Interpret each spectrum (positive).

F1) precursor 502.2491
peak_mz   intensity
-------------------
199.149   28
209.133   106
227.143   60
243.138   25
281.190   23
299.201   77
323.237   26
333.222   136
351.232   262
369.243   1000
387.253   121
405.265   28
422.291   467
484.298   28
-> Composition C24H40NO8S+; not identified further. Eluted at 363 s.

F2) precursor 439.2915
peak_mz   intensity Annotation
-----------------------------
103.076   168       C5H11O2+
117.091   73        C6H13O2+
127.051   24
131.071   1000      C6H11O3+
175.134   25
189.113   23
357.202   55
421.221   20
421.314   25
-> C21H43O9+; most likely C21H42O9 as [M+H]+. No structure assigned. Class: Organooxygen compounds. Estimated probability 0.86. Eluted at 365 s.
Candidates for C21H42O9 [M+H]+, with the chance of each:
- CC(O)COC(C)COC(C)COC(C)COC(C)COC(C)COC(C)C(=O)O (in silico) 0.15
- CC(O)COC(C)COC(C)COC(C)COC(C)COC(C)COCCC(=O)O 0.09
- other 0.76

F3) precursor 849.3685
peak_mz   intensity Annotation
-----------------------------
145.029   141       C9H5O2+
147.044   945       C9H7O2+
177.055   1000      C10H9O3+
235.144   294       C13H19N2O2+
261.124   198       C14H17N2O3+
265.155   246       C14H21N2O3+
291.134   148       C15H19N2O4+
307.097   224       C19H15O4+
323.092   98        C19H15O5+
325.107   393       C19H17O5+
351.087   585
439.187   263       C24H27N2O6+
673.324   153       C37H45N4O8+
703.335   115       C38H47N4O9+
-> C47H53N4O11+; most likely C47H52N4O11 as [M+H]+. No structure assigned. Estimated probability 0.84. Eluted at 390 s.

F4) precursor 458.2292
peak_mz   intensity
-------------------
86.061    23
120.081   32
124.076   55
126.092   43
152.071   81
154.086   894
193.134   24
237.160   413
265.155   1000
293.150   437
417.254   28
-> Candidate ion formulas, none certain: C24H32N3O6+, score 0.61. Top candidate: [M+H]+ of C24H31N3O6. If C24H32N3O6+: assigned ions: 293.150 C15H21N2O4+, 265.155 C14H21N2O3+, 237.160 C13H21N2O2+, 154.086 C8H12NO2+, 152.071 C8H10NO2+, 126.092 C7H12NO+, 124.076 C7H10NO+. Eluted at 374 s.

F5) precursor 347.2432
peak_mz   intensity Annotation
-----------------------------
81.071    151       C6H9+
95.086    131       C7H11+
109.102   112       C8H13+
121.101   127       C9H13+
133.101   106       C10H13+
145.101   74        C11H13+
147.117   84        C11H15+
153.091   87        C9H13O2+
167.107   88        C10H15O2+
257.190   111       C18H25O+ loss of H10O5
265.216   86        C17H29O2+ loss of CH6O4
275.201   683       C18H27O2+ loss of H8O4
293.211   1000      C18H29O3+ loss of 3 H2O
311.222   105       C18H31O4+ loss of 2 H2O
-> C18H35O6+; most likely C18H34O6 as [M+H]+. No structure assigned. Estimated probability 0.99. Eluted at 376 s.
Candidates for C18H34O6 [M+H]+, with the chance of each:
- Phloionic acid, O=C(O)CCCCCCCC(O)C(O)CCCCCCCC(=O)O 0.30
- other 0.70

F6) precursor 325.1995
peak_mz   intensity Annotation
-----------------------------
81.071    37        C6H9+
83.050    29        C5H7O+
93.071    53        C7H9+
95.086    36        C7H11+
105.070   73        C8H9+
109.102   30        C8H13+
121.102   29        C9H13+
133.102   31        C10H13+
151.076   32        C9H11O2+
261.185   28
275.200   33
289.181   45
293.232   104
325.199   1000      C16H30NaO5+ (precursor)
-> C16H30NaO5+; most likely C16H30O5 as [M+Na]+. No structure assigned. Another ion of the same compound would help confirm this. Estimated probability 0.73. Eluted at 392 s.

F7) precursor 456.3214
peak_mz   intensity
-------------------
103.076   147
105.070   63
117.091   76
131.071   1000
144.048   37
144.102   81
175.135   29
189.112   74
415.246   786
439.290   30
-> Fragments with one fitting formula: 131.071 C6H11O3+, 117.091 C6H13O2+, 105.070 C8H9+, 103.076 C5H11O2+. Eluted at 370 s.

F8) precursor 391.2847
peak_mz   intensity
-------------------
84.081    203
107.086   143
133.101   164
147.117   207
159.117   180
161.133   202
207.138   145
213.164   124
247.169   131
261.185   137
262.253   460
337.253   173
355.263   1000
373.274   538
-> Neutral losses: H2O to 373.274, 2 H2O to 355.263, 3 H2O to 337.253. Fragments with one fitting formula: 161.133 C12H17+, 159.117 C12H15+, 147.117 C11H15+, 133.101 C10H13+, 107.086 C8H11+, 84.081 C5H10N+. Possible markers: 84.081 (lysine or pipecolate immonium). Eluted at 384 s.

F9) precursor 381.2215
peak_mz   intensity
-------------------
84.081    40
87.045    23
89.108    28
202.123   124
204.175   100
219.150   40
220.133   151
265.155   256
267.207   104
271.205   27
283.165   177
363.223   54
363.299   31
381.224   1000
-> Fragments with one fitting formula: 89.108 C4H13N2+, 87.045 C4H7O2+, 84.081 C5H10N+. Possible markers: 84.081 (lysine or pipecolate immonium). Eluted at 370 s.

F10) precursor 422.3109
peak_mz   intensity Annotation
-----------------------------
81.071    411       C6H9+
97.102    266       C7H13+
99.081    272       C6H11O+
125.096   374       C8H13O+
149.133   249       C11H17+
151.112   257       C10H15O+
159.117   277       C12H15+
173.118   337       C9H17O3+
177.128   340       C12H17O+
179.143   277       C12H19O+
189.112   501       C9H17O4+
195.138   501       C12H19O2+
269.175   265
277.216   1000      C18H29O2+
-> Likely the lipid MG 18:1;O3 (C21H40O7, [M+NH4]+). Estimated probability 0.83. Eluted at 377 s.

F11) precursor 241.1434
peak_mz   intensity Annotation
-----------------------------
83.050    262       C5H7O+
109.102   187       C8H13+
111.044   844       C6H7O2+
111.081   249       C7H11O+
121.102   164       C9H13+
135.117   363       C10H15+
145.101   208       C11H13+ loss of C2H8O4
153.127   842       C10H17O+ loss of C3H4O3
163.112   849       C11H15O+ loss of C2H6O3
173.096   182       C12H13O+ loss of CH8O3
181.122   1000      C11H17O2+ loss of C2H4O2
191.107   716       C12H15O2+ loss of CH6O2
209.117   184       C12H17O3+ loss of CH4O
227.128   698       C12H19O4+ loss of CH2
-> C13H21O4+; most likely C13H20O4 as [M+H]+. No structure assigned. Estimated probability 0.72. Eluted at 377 s.
Candidates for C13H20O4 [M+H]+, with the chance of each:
- methyl 7-(3-hydroxy-5-oxocyclopenten-1-yl)heptanoate, COC(=O)CCCCCCC1=CC(O)CC1=O 0.09
- methyl 7-(2,5-dioxocyclopentyl)heptanoate, COC(=O)CCCCCCC1C(=O)CCC1=O 0.09
- methyl 7-(2-methyl-5-oxo-2H-furan-4-yl)heptanoate, COC(=O)CCCCCCC1=CC(C)OC1=O 0.04
- methyl 7-(4-hydroxy-5-oxocyclopenten-1-yl)heptanoate, COC(=O)CCCCCCC1=CCC(O)C1=O 0.04
- other 0.74

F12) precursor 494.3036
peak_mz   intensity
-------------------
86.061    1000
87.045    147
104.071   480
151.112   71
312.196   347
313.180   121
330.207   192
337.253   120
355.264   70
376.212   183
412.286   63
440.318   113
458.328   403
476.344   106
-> Neutral losses: HCl to 458.328. Fragments with one fitting formula: 151.112 C10H15O+, 104.071 C4H10NO2+, 87.045 C4H7O2+, 86.061 C4H8NO+. Eluted at 374 s.

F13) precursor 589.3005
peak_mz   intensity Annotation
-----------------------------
299.139   94        C17H19N2O3+
301.155   47        C17H21N2O3+
333.184   188       C21H23N3O+•
346.192   385       C22H24N3O+
348.207   355       C22H26N3O+
392.197   129       C23H26N3O3+
405.205   95
406.213   242       C24H28N3O3+
421.236   159
447.215   75
464.218   1000      C26H30N3O5+
465.226   436
466.234   71        C26H32N3O5+
589.302   492       C33H41N4O6+ (precursor)
-> C33H41N4O6+; most likely C33H40N4O6 as [M+H]+. No structure assigned. Class: Tetrapyrroles and derivatives. Estimated probability 0.85. Eluted at 380 s.
Candidates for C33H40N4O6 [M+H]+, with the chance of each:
- CC=C1C(=CC2=NC(=Cc3[nH]c(CC4NC(=O)C(CC)=C4C)c(C)c3CCC(=O)O)C(CCC(=O)O)=C2C)NC(=O)C1C (in silico) 0.10
- other 0.90

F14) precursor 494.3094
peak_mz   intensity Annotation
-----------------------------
81.071    177       C6H9+
86.061    237       C4H8NO+
136.076   186       C8H10NO+
165.055   202       C9H9O3+
182.081   234       C9H12NO3+
245.154   702       C16H21O2+
258.185   510       C17H24NO+
277.217   407       C18H29O2+
287.164   1000      C18H23O3+
304.191   684       C18H26NO3+
312.196   286
394.275   168       C26H36NO2+
395.259   203       C26H35O3+ loss of CH9NO4
412.285   212       C26H38NO3+ loss of CH6O4
-> C27H44NO7+; most likely C27H43NO7 as [M+H]+. No structure assigned. Estimated probability 0.88. Eluted at 372 s.

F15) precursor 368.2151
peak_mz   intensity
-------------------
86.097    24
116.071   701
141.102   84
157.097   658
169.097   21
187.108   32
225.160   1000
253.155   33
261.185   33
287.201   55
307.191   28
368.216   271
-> Best ion formula, uncertain: C20H31O6+. The selected precursor is its M+1 isotope peak. Eluted at 363 s.

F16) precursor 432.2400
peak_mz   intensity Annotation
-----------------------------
100.022   212       C4H6NS+
118.033   33
118.087   42        C5H12NO2+
132.066   24
146.027   1000      C5H8NO2S+
201.095   34
228.105   102       C11H18NO2S+
244.137   22
293.211   73        C18H29O3+
368.227   20
414.231   63        C21H36NO5S+ loss of H2O
432.241   169       C21H38NO6S+ (precursor)
-> C21H38NO6S+; most likely C21H37NO6S as [M+H]+. No structure assigned. A better scan would help confirm this. Estimated probability 0.71. Eluted at 388 s.
Candidates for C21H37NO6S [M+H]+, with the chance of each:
- CCCCCC(O)C(C=CC(=O)CCCCCCCC(=O)O)SCC(N)C(=O)O (in silico) 0.08
- CCCCCC1OC1C(CC(=O)CCCCCCCC(=O)O)SCC(N)C(=O)O (in silico) 0.04
- other 0.88

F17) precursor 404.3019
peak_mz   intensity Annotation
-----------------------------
86.061    234       C4H8NO+
104.071   1000      C4H10NO2+
173.118   31
187.133   23
204.160   107       C10H22NO3+
290.196   73        C14H28NO5+
404.302   214       C21H42NO6+ (precursor)
-> Best ion formula, uncertain: C21H42NO6+. Another ion of the same compound would help confirm this. Estimated probability 0.76. Eluted at 385 s.

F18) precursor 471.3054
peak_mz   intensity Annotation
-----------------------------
84.081    583       C5H10N+
102.092   1000      C5H12NO+
123.117   181       C9H15+
128.071   190       C6H10NO2+
128.144   273       C8H18N+
156.139   198       C9H18NO+
194.191   351       C13H24N+
211.217   291       C13H27N2+
212.201   147       C13H26NO+
257.223   486       C14H29N2O2+
283.202   752       C15H27N2O3+
355.264   253
427.318   554       C23H43N2O5+ loss of CO2
471.307   605       C24H43N2O7+ (precursor)
-> Best ion formula, uncertain: C24H43N2O7+. A better scan would help confirm this. Estimated probability 0.57. Eluted at 390 s.

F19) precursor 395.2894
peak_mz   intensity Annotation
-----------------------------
81.071    128       C6H9+
87.092    642       C4H11N2+
88.076    200       C4H10NO+
147.081   115       C10H11O+
151.076   83        C9H11O2+
163.076   100       C10H11O2+
175.076   97        C11H11O2+
245.190   181       C17H25O+
273.185   127
330.243   437       C21H32NO2+ loss of CH7NO2
359.270   724       C22H35N2O2+ loss of 2 H2O
360.254   146       C22H34NO3+ loss of H2O + NH3
377.280   1000      C22H37N2O3+ loss of H2O
395.290   413       C22H39N2O4+ (precursor)
-> C22H39N2O4+; most likely C22H38N2O4 as [M+H]+. No structure assigned. Estimated probability 0.80. Eluted at 392 s.

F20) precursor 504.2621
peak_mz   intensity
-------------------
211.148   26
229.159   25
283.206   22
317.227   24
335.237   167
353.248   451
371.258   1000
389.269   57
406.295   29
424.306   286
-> Best ion formula, uncertain: C24H42NO8S+. Eluted at 369 s.

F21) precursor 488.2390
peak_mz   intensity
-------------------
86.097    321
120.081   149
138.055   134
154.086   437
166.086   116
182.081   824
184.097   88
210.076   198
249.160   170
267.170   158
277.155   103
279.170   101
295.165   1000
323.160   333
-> Candidate ion formulas, none certain: C25H34N3O7+, score 0.70. Top candidate: [M+H]+ of C25H33N3O7. If C25H34N3O7+: main product ions: 323.160 C16H23N2O5+, 295.165 C15H23N2O4+, 279.170 C15H23N2O3+, 277.155 C15H21N2O3+, 267.170 C14H23N2O3+, 249.160 C14H21N2O2+, 210.076 C10H12NO4+, 184.097 C9H14NO3+, 182.081 C9H12NO3+, 166.086 C9H12NO2+, 154.086 C8H12NO2+, 138.055 C7H8NO2+, 120.081 C8H10N+, 86.097 C5H12N+. Eluted at 368 s.

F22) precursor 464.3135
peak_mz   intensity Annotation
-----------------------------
81.071    93        C6H9+
93.071    68        C7H9+
95.086    72        C7H11+
109.102   72        C8H13+
110.072   315       C5H8N3+
152.057   270
156.077   110       C6H10N3O2+
189.112   63        C9H17O4+
277.216   290       C18H29O2+
295.227   116       C18H31O3+
361.201   102       C21H29O5+
418.307   206       C24H40N3O3+ loss of CH2O2
446.298   145
464.313   1000      C25H42N3O5+ (precursor)
-> Best ion formula, uncertain: C25H42N3O5+. A better scan would help confirm this. Estimated probability 0.81. Eluted at 391 s.

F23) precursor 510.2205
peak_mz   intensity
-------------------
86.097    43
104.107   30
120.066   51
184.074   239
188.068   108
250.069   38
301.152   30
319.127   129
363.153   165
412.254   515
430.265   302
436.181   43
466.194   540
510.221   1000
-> Neutral losses: SO3 to 430.265. Fragments with one fitting formula: 120.066 C4H10NO3+, 104.107 C5H14NO+, 86.097 C5H12N+. Eluted at 369 s.

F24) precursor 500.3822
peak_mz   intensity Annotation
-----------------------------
81.071    139       C6H9+
95.050    91        C6H7O+
95.086    100       C7H11+
115.076   99        C6H11O2+
117.091   994       C6H13O2+
130.123   189
144.081   193
158.118   104       C8H16NO2+
175.133   371       C9H19O3+
233.175   166       C12H25O4+
268.229   86
294.243   453
312.254   1000
459.171   101
-> Best ion formula, uncertain: C24H54NO9+. A better scan would help confirm this. Estimated probability 0.66. Eluted at 392 s.

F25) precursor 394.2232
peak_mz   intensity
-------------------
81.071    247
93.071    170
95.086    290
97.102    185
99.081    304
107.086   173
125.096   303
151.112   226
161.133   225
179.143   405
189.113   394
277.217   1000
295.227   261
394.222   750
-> Candidate ion formulas, none certain: C21H32NO6+, score 0.85. If C21H32NO6+: peaks explained: 295.227 C18H31O3+, 277.217 C18H29O2+, 189.113 C9H17O4+, 179.143 C12H19O+, 161.133 C12H17+, 151.112 C10H15O+, 125.096 C8H13O+, 107.086 C8H11+, 99.081 C6H11O+, 97.102 C7H13+, 95.086 C7H11+, 93.071 C7H9+, 81.071 C6H9+. Eluted at 389 s.

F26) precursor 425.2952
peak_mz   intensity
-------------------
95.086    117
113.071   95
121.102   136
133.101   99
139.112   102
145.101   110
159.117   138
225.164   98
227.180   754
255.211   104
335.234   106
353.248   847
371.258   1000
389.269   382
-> Fragments with one fitting formula: 159.117 C12H15+, 145.101 C11H13+, 133.101 C10H13+, 121.102 C9H13+, 113.071 C5H9N2O+, 95.086 C7H11+. Eluted at 366 s.

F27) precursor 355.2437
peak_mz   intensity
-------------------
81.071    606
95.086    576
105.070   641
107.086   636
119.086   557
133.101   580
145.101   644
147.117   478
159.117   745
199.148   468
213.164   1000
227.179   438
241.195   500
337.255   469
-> Fragments with one fitting formula: 159.117 C12H15+, 147.117 C11H15+, 145.101 C11H13+, 133.101 C10H13+, 119.086 C9H11+, 107.086 C8H11+, 105.070 C8H9+, 95.086 C7H11+, 81.071 C6H9+. Candidate ion formulas, none certain: C27H31+, score 0.13. Eluted at 383 s.

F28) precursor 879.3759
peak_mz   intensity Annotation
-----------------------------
145.029   270       C9H5O2+
163.039   82        C9H7O3+
177.055   1000      C10H9O3+
265.155   84        C14H21N2O3+
308.068   174
325.108   104
351.086   254       C20H15O6+
355.264   80        C24H35O2+
422.160   179       C24H24NO6+
439.187   418       C24H27N2O6+
471.310   102
527.288   75
703.334   438       C38H47N4O9+
879.371   113
-> C48H55N4O12+; most likely C48H54N4O12 as [M+H]+. No structure assigned. Estimated probability 0.86. Eluted at 396 s.

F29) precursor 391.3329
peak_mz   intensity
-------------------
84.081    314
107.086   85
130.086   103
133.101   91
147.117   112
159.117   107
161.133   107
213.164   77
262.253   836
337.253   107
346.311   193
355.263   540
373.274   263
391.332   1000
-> Fragments with one fitting formula: 161.133 C12H17+, 159.117 C12H15+, 147.117 C11H15+, 133.101 C10H13+, 130.086 C6H12NO2+, 107.086 C8H11+, 84.081 C5H10N+. Possible markers: 84.081 (lysine or pipecolate immonium). Eluted at 384 s.

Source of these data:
Source: Mus musculus
Instrument: Q Exactive
Preparation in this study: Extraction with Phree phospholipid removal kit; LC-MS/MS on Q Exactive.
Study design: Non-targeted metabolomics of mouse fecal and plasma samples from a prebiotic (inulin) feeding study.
Material: feces
Extract: Phree phospholipid removal kit
Treatment: inulin prebiotic
Dataset: Plasma and Fecal Samples
Repository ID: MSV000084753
